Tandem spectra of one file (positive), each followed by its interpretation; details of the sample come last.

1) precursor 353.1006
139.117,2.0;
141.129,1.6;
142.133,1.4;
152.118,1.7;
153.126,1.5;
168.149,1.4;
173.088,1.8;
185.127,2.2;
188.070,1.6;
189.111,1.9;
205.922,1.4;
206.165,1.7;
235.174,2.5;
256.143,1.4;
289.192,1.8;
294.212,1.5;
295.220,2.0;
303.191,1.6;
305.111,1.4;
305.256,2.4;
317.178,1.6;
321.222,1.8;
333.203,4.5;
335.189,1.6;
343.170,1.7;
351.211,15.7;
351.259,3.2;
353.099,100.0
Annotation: Ion formula probably C18H18NaO6+. A better scan would help confirm this. It comes off at 273 s.

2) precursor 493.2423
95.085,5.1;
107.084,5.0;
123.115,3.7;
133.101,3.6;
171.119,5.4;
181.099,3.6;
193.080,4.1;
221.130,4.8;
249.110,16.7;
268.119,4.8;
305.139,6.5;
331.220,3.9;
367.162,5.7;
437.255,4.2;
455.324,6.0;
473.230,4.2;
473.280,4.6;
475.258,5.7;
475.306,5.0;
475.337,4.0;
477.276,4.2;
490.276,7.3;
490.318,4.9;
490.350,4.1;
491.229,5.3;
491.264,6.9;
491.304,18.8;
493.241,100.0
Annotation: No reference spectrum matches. No formula scored well. Low-mass fragments fit 133.101 C10H13+, 95.085 C7H11+. It comes off at 273 s.

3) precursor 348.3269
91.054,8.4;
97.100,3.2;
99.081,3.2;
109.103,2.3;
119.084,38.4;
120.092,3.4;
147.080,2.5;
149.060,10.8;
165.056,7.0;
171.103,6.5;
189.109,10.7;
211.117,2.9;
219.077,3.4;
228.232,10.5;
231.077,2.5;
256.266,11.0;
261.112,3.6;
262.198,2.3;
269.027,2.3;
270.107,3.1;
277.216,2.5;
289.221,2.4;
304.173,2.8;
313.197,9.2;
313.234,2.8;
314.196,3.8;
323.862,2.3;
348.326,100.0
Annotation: Ion formula probably C23H42NO+. A better scan would help confirm this. It comes off at 274 s.

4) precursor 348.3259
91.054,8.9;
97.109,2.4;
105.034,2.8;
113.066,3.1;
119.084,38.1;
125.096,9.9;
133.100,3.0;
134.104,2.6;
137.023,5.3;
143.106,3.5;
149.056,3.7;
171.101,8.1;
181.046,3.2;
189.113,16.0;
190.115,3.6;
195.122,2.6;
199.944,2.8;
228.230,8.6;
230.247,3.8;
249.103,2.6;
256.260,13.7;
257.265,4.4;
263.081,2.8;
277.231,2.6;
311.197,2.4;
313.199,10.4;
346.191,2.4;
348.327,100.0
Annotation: Ion formula probably C23H42NO+. A better scan would help confirm this. It comes off at 275 s.

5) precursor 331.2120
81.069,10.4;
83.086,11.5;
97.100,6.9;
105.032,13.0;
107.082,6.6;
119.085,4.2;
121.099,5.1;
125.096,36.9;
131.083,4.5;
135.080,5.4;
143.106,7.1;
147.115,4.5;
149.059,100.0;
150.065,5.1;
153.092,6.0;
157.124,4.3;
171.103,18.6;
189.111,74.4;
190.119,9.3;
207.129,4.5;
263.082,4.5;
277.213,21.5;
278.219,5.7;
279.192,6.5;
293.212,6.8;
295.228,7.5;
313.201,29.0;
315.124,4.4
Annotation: Ion formula probably C17H31O6+. This ion alone may not settle the call. Estimated probability 0.72. It comes off at 275 s.

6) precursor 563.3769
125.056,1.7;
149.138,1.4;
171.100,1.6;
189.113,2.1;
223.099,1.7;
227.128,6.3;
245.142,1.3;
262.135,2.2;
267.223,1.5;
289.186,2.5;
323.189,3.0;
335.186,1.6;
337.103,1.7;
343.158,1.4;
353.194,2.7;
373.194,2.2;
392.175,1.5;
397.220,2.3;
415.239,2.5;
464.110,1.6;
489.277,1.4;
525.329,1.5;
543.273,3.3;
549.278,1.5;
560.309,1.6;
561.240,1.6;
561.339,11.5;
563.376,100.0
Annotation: The ion is C27H56NaO10+. This ion alone may not settle the call. It comes off at 276 s.

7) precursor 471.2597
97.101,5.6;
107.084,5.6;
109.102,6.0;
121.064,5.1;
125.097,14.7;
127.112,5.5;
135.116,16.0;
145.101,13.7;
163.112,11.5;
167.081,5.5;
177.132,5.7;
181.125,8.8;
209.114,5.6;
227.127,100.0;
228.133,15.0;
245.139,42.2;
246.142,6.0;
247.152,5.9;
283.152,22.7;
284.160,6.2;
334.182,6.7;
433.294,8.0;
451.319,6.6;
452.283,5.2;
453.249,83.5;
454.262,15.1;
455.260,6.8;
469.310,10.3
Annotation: Ion formula probably C24H39O9+. A better scan would help confirm this. Estimated probability 0.81. It comes off at 276 s.

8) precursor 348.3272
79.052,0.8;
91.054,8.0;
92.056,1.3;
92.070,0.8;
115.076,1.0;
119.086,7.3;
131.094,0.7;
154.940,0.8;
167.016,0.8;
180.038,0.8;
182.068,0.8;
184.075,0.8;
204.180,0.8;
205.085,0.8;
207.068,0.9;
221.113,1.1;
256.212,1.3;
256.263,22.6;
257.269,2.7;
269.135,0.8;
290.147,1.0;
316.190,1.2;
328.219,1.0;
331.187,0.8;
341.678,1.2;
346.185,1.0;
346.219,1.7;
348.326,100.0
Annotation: Ion formula probably C23H42NO+. A better scan would help confirm this. Estimated probability 0.82. It comes off at 278 s.

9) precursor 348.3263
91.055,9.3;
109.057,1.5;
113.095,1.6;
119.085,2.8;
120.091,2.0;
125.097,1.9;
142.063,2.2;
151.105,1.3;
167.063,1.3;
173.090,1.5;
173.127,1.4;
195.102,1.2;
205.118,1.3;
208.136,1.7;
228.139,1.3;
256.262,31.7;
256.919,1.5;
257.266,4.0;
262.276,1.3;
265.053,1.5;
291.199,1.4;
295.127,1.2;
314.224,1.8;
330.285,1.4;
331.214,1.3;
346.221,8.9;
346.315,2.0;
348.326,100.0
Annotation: Main product ions: 256.262 C16H34NO+, 125.097 C8H13O+, 119.085 C9H11+, 113.095 C7H13O+. Ion formula probably C23H42NO+. Estimated probability 0.86. It comes off at 279 s.

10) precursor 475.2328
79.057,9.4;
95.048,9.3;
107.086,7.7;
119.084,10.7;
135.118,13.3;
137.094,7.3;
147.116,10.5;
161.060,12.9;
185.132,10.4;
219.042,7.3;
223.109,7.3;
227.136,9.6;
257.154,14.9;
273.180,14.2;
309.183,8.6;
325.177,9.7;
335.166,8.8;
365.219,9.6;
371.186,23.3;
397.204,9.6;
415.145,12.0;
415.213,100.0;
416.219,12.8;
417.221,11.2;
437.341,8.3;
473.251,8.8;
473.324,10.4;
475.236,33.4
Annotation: Main product ions: 371.186 C22H27O5+, 257.154 C17H21O2+, 161.060 C10H9O2+. Ion formula probably C26H35O8+. It comes off at 280 s.

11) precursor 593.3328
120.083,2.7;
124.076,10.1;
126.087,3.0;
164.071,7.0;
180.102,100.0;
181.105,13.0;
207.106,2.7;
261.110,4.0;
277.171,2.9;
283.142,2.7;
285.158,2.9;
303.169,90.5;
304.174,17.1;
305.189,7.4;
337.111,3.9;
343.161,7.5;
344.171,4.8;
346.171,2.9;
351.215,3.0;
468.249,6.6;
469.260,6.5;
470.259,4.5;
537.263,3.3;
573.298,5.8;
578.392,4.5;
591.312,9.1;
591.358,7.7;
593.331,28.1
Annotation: Fragments: 343.161 C14H23N4O6+, 180.102 C10H14NO2+, 124.076 C7H10NO+. Ion C33H45N4O6+, likely [M+H]+ of C33H44N4O6; structure open. It comes off at 280 s.

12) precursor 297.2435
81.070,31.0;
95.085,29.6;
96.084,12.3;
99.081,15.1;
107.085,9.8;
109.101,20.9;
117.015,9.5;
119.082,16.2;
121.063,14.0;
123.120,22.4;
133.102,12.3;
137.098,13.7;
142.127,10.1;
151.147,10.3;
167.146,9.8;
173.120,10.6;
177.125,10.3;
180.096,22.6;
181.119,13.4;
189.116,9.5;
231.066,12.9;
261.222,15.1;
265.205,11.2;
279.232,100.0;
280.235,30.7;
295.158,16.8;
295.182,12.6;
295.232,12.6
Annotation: Ion formula probably C18H33O3+. A better scan would help confirm this. It comes off at 281 s.

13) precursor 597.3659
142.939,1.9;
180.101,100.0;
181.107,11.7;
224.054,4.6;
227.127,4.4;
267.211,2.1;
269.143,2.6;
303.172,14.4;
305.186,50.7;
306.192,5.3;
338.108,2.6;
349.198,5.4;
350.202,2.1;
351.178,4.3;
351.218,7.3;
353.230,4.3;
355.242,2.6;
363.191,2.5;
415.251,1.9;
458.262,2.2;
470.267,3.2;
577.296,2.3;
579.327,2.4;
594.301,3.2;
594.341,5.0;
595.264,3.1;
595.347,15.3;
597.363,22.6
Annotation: Fragment formulas: 351.218 C21H27N4O+, 305.186 C17H25N2O3+, 227.127 C12H19O4+, 224.054 C10H10NO5+, 180.101 C10H14NO2+. Tentatively Stercobilinogen, CCC1C(=O)NC(Cc2[nH]c(Cc3[nH]c(CC4NC(=O)C(C)C4CC)c(C)c3CCC(=O)O)c(CCC(=O)O)c2C)C1C (C33H48N4O6, [M+H]+). Estimated probability 0.69. It comes off at 282 s.
Structure candidates for C33H48N4O6 [M+H]+, most likely first: Stercobilinogen, CCC1C(=O)NC(Cc2[nH]c(Cc3[nH]c(CC4NC(=O)C(C)C4CC)c(C)c3CCC(=O)O)c(CCC(=O)O)c2C)C1C (69%); not listed (31%)

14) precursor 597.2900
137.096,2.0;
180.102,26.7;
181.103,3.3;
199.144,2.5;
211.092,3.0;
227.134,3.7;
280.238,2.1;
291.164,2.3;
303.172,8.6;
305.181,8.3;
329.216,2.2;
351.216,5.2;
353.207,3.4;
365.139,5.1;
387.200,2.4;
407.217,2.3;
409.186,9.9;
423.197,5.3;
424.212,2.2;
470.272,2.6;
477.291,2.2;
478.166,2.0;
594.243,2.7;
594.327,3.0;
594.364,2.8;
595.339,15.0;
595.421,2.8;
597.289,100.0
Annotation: Ion formula probably C28H46NaO12+. This ion alone may not settle the call. It comes off at 283 s.

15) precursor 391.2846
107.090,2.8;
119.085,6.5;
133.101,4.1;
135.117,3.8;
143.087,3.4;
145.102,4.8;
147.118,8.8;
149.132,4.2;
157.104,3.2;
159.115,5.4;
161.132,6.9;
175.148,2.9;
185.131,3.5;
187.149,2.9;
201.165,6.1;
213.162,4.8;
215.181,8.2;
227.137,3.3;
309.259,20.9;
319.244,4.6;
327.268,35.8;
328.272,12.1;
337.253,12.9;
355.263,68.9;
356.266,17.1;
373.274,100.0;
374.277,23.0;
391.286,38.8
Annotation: Tentatively 12-Ketolithocholic acid, CC(CCC(=O)O)C1CCC2C3CCC4CC(O)CCC4(C)C3CC(=O)C12C (C24H38O4, [M+H]+). Estimated probability 0.58. It comes off at 284 s.
Structure candidates for C24H38O4 [M+H]+, most likely first: 12-Ketolithocholic acid, CC(CCC(=O)O)C1CCC2C3CCC4CC(O)CCC4(C)C3CC(=O)C12C (58%); CC(CCC(=O)O)C1CCC2C3CCC4CCCCC4(C)C3C(=O)C(O)C12C (7%); 3beta-Hydroxy-11-oxo-5beta-cholan-24-oic Acid, CC(CCC(=O)O)C1CCC2C3CCC4CC(O)CCC4(C)C3C(=O)CC12C (4%); 3a,7k-chenodeoxy-cholic-acid, CC(CCC(=O)O)C1CCC2C3C(=O)CC4CC(O)CCC4(C)C3CCC12C (4%); 7beta-Hydroxy-12-oxo-5beta-cholan-24-oic Acid, CC(CCC(=O)O)C1CCC2C3C(O)CC4CCCCC4(C)C3CC(=O)C12C (4%); not listed (23%)

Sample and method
Organism: Homo sapiens
Instrument: maXis
Preparation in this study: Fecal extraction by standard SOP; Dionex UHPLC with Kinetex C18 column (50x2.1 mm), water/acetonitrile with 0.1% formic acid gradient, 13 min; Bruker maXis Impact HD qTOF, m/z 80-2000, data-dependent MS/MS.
Sample: material: feces
Data set: Danone fermentation study
Keywords: fecal, fermentation, fermented foods
Accession: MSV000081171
